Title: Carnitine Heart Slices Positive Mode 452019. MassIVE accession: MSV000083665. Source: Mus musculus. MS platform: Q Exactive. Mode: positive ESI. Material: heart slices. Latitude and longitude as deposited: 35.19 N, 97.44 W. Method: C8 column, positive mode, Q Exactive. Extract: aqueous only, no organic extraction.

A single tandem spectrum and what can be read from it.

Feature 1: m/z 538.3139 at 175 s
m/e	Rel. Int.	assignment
55.0550	57	C4H7+
56.0502	36
57.0342	89	C3H5O+
57.0706	184	C4H9+
58.0659	36
60.0815	123	C3H10N+
67.0549	102	C5H7+
69.0705	78	C5H9+
71.0735	50
71.0862	134	C5H11+
79.0547	40
81.0704	114	C6H9+
83.0860	63	C6H11+
84.0813	67	C5H10N+
85.0289	408	C4H5O2+
85.1016	78	C6H13+
86.0969	483	C5H12N+
95.0859	111	C7H11+
97.1015	40
98.0604	65	C5H8NO+
98.9844	60	H4O4P+
101.0237	96	C4H5O3+
104.1073	622	C5H14NO+
105.1106	35
109.1015	66	C8H13+
124.9999	267	C2H6O4P+
159.0654	39
175.0603	51	C7H11O5+
184.0733	999	C5H15NO4P+
185.0767	65
266.2839	163	C18H36N+
313.2721	36
364.2607	309	C18H39NO4P+
365.2641	63
397.2943	700	C23H41O5+
398.2976	187
ID: Best ion formula, uncertain: C25H49NO9P+. Likely class: Glycerophospholipids. A better scan would help confirm this.
